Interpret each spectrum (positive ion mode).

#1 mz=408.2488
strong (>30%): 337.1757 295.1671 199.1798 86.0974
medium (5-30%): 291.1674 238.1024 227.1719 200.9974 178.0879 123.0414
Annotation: Ion C21H34N3O5+, likely [M+H]+ of C21H33N3O5; structure open. Elutes at 603 s.
Structure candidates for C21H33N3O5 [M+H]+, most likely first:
  Leu-Leu-Tyr, CC(C)CC(N)C(=O)NC(CC(C)C)C(=O)NC(Cc1ccc(O)cc1)C(=O)O (0.15)
  Leu-Ile-Tyr, CCC(C)C(NC(=O)C(N)CC(C)C)C(=O)NC(Cc1ccc(O)cc1)C(=O)O (0.11)
  Ile-Ile-Tyr, CCC(C)C(N)C(=O)NC(C(=O)NC(Cc1ccc(O)cc1)C(=O)O)C(C)CC (0.08)
  Ile-Leu-Tyr, CCC(C)C(N)C(=O)NC(CC(C)C)C(=O)NC(Cc1ccc(O)cc1)C(=O)O (0.07)
  other (0.59)
Annotated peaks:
  337.1757: C17H25N2O5+
  295.1671: C15H23N2O4+
  199.1798: C11H23N2O+
  123.0414: C2H7N2O4+
  86.0974: C5H12N+

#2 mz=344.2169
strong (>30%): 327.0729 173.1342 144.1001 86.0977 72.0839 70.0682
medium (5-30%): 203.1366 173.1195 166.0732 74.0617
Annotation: Best ion formula, uncertain: C16H30N3O5+. A better scan would help confirm this. Much of the strong signal is not assigned to this ion. Elutes at 604 s.

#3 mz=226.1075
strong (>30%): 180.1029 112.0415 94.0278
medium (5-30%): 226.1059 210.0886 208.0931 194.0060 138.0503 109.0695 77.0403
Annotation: Best ion formula, uncertain: C11H16NO4+. The call may need more than this one scan. Elutes at 605 s.
Annotated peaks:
  226.1059: precursor
  210.0886: C11H14O4+•
  180.1029: C10H14NO2+
  94.0278: C5H4NO+

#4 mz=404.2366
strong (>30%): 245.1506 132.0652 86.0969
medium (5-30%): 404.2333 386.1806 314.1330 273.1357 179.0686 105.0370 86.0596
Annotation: Best ion formula, uncertain: C18H34N3O7+. Elutes at 605 s.
Annotated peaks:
  245.1506: C11H21N2O4+
  179.0686: C8H9N3O2+•
  132.0652: C5H10NO3+
  86.0969: C5H12N+
  86.0596: C4H8NO+

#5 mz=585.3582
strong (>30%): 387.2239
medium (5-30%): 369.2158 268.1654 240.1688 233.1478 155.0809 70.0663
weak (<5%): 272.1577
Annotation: Best ion formula, uncertain: C27H49N6O8+. Another ion of the same compound would help confirm this. Elutes at 605 s.
Annotated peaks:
  387.2239: C17H31N4O6+
  369.2158: C17H29N4O5+
  272.1577: C7H22N5O6+
  268.1654: C13H22N3O3+
  155.0809: C7H11N2O2+
  70.0663: C4H8N+

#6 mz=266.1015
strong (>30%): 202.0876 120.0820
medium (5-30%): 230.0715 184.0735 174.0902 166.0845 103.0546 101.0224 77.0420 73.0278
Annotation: [M+H]+ of C13H15NO5; best candidate, uncertain: N-succinyl-phenylalanine, O=C(O)CCC(=O)NC(Cc1ccccc1)C(=O)O. Class: Carboxylic acids and derivatives. Elutes at 607 s.
Structure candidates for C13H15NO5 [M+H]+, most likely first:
  N-succinyl-phenylalanine, O=C(O)CCC(=O)NC(Cc1ccccc1)C(=O)O (0.67)
  other (0.33)
Annotated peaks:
  202.0876: C12H12NO2+
  184.0735: C9H12O4+•
  120.0820: C8H10N+
  103.0546: C8H7+
  101.0224: C4H5O3+
  73.0278: C3H5O2+

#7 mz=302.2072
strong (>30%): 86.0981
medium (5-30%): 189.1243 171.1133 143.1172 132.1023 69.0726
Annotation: Best ion formula, uncertain: C14H28N3O4+. The call may need more than this one scan. Much of the strong signal is not assigned to this ion. Elutes at 607 s.

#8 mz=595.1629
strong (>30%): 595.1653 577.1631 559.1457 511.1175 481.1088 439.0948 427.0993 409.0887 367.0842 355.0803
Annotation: The ion is C27H31O15+. Elutes at 607 s.

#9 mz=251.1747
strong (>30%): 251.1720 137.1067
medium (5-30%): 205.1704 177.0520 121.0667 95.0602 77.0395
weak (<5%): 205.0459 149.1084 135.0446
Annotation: Ranked ion formulas (unconfirmed): C14H23N2O2+, score 0.90. If right, neutral C14H22N2O2, [M+H]+. Assuming C14H23N2O2+: assigned ions: 205.1704 C13H21N2+, 149.1084 C9H13N2+, 137.1067 C8H13N2+, 135.0446 C8H7O2+, 95.0602 C5H7N2+, 77.0395 C6H5+. Elutes at 608 s.

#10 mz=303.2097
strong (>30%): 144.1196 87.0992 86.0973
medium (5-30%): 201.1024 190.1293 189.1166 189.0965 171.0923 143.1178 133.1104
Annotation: Fragments with one fitting formula: 86.0973 C5H12N+. Elutes at 608 s.

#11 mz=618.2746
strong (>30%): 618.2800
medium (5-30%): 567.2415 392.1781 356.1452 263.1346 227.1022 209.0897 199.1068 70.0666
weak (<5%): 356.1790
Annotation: Ion C29H40N5O10+, likely [M+H]+ of C29H39N5O10; structure open. Elutes at 608 s.
Annotated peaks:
  618.2800: precursor
  356.1790: C11H26N5O8+
  356.1452: C15H22N3O7+
  263.1346: C9H19N4O5+
  227.1022: C10H15N2O4+

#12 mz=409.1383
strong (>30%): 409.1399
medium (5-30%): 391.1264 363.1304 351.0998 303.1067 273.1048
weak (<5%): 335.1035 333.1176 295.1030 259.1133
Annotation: Best ion formula, uncertain: C22H21N2O6+. Elutes at 609 s.
Annotated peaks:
  409.1399: precursor
  391.1264: C22H19N2O5+
  351.0998: C19H15N2O5+
  335.1035: C19H15N2O4+
  259.1133: C19H15O+

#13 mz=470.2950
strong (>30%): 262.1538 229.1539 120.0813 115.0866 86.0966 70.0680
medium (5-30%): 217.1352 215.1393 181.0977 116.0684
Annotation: Fragments with one fitting formula: 120.0813 C8H10N+, 115.0866 C5H11N2O+, 86.0966 C5H12N+. Elutes at 609 s.

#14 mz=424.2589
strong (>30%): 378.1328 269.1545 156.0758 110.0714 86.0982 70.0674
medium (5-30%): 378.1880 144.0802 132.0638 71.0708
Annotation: No annotation. Elutes at 610 s.

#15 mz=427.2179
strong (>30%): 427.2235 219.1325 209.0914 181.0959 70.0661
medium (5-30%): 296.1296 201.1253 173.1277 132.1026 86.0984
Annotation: Ion C19H31N4O7+, likely [M+H]+ of C19H30N4O7; structure open. Elutes at 610 s.
Structure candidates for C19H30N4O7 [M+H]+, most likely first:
  CC(C)CC(NC(=O)C(CO)NC(=O)C1CCCN1C(=O)C1CCC(=O)N1)C(=O)O (in silico) (0.11)
  CC(C)CC(NC(=O)C1CCCN1C(=O)C1CCC(=O)N1)C(=O)NC(CO)C(=O)O (in silico) (0.03)
  other (0.86)
Annotated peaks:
  427.2235: precursor
  296.1296: C18H18NO3+
  209.0914: C10H13N2O3+
  201.1253: C12H15N3+•
  173.1277: C8H17N2O2+
  132.1026: C6H14NO2+
  70.0661: C4H8N+

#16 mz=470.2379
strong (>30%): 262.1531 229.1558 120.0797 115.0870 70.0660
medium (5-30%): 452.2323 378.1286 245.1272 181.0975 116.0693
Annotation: Fragments with one fitting formula: 115.0870 C5H11N2O+, 70.0660 C4H8N+. Elutes at 610 s.

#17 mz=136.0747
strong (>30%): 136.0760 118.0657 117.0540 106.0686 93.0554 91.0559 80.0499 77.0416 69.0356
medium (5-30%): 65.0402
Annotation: The ion is C8H10NO+. Possibly formed in the source. Much of the strong signal is not assigned to this ion. Elutes at 611 s.

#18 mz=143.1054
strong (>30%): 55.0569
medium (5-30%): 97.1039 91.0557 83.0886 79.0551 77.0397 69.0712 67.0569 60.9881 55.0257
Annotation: Ion C8H15O2+, likely [M+H]+ of C8H14O2; structure open. Much of the strong signal is not assigned to this ion. Elutes at 611 s.

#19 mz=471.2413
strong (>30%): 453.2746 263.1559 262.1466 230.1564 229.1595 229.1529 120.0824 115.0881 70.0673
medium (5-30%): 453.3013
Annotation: No annotation. Elutes at 612 s.

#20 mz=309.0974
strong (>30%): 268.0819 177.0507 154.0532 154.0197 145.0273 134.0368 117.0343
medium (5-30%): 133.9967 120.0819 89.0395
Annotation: Fragments with one fitting formula: 120.0819 C8H10N+, 89.0395 C7H5+. Elutes at 612 s.

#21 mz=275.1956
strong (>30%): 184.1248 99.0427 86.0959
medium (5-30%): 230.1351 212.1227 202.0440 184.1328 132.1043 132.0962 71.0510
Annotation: Neutral losses: C3H9NO2 to 184.1328. Fragments with one fitting formula: 86.0959 C5H12N+. Elutes at 613 s.

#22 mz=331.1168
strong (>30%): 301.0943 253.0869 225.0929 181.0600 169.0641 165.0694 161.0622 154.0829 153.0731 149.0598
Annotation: Neutral losses: C6H10O5 to 169.0641. Elutes at 613 s.

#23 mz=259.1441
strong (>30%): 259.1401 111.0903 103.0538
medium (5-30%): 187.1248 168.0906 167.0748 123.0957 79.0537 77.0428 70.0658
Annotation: Fragments with one fitting formula: 103.0538 C8H7+, 70.0658 C4H8N+. Elutes at 615 s.

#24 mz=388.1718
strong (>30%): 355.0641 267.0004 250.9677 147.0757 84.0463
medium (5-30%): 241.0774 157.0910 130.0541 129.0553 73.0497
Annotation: Fragments with one fitting formula: 147.0757 C5H11N2O3+, 129.0553 C6H9O3+. Elutes at 616 s.

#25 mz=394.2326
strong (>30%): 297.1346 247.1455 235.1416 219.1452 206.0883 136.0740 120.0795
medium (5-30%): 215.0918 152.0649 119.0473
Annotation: Best ion formula, uncertain: C20H32N3O5+. Elutes at 616 s.
Structure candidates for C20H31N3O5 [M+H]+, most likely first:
  Tyr-Val-Leu, CC(C)CC(NC(=O)C(NC(=O)C(N)Cc1ccc(O)cc1)C(C)C)C(=O)O (0.13)
  Tyr-Val-Ile, CCC(C)C(NC(=O)C(NC(=O)C(N)Cc1ccc(O)cc1)C(C)C)C(=O)O (0.09)
  Val-Tyr-Ile, CCC(C)C(NC(=O)C(Cc1ccc(O)cc1)NC(=O)C(N)C(C)C)C(=O)O (0.08)
  Tyr-Leu-Val, CC(C)CC(NC(=O)C(N)Cc1ccc(O)cc1)C(=O)NC(C(=O)O)C(C)C (0.06)
  other (0.64)
Annotated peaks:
  247.1455: C14H19N2O2+
  215.0918: C10H15O5+
  119.0473: C6H5N3+•

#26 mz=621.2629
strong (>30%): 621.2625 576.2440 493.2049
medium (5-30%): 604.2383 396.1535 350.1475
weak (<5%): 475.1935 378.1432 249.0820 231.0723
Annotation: Ion C29H38N6NaO8+, likely [M+Na]+ of C29H38N6O8; structure open. Another ion of the same compound would help confirm this. Elutes at 616 s.
Annotated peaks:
  621.2625: precursor
  604.2383: C29H35N5NaO8+
  576.2440: C28H35N5NaO7+
  231.0723: C7H11N4O5+

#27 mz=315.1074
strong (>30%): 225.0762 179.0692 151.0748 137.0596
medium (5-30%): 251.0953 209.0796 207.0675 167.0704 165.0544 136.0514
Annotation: Ion C14H19O8+, likely [M+H]+ of C14H18O8; structure open. Elutes at 616 s.
Annotated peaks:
  225.0762: C11H13O5+
  209.0796: C11H13O4+
  179.0692: C10H11O3+
  167.0704: C9H11O3+
  165.0544: C9H9O3+
  151.0748: C9H11O2+
  137.0596: C8H9O2+
  136.0514: C8H8O2+•

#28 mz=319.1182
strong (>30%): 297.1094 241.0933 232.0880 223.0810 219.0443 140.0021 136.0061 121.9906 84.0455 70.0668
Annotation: Fragments with one fitting formula: 84.0455 C4H6NO+. Elutes at 617 s.

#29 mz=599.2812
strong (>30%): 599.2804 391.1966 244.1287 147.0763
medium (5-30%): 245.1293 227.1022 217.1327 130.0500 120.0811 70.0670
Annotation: Ion C29H39N6O8+, likely [M+H]+ of C29H38N6O8; structure open. Elutes at 617 s.
Structure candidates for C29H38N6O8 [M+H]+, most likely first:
  NC(=O)CCC(NC(=O)C1CCCN1C(=O)C(Cc1ccccc1)NC(=O)C1CCCN1C(=O)C1CCC(=O)N1)C(=O)O (in silico) (0.11)
  other (0.89)
Annotated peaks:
  599.2804: precursor
  244.1287: C10H18N3O4+
  227.1022: C10H15N2O4+
  147.0763: C5H11N2O3+
  130.0500: C5H8NO3+
  120.0811: C8H10N+

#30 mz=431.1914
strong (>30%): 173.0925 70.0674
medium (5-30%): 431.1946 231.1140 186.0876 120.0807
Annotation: Ion C21H27N4O6+, likely [M+H]+ of C21H26N4O6; structure open. Elutes at 619 s.
Annotated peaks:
  431.1946: precursor
  231.1140: C13H15N2O2+
  186.0876: C7H12N3O3+
  173.0925: C7H13N2O3+
  120.0807: C8H10N+

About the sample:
Source given for the study: vinegar
Instrument: Agilent 5977B,  TripleTOF5600
Material: commercial vinegar
Dataset: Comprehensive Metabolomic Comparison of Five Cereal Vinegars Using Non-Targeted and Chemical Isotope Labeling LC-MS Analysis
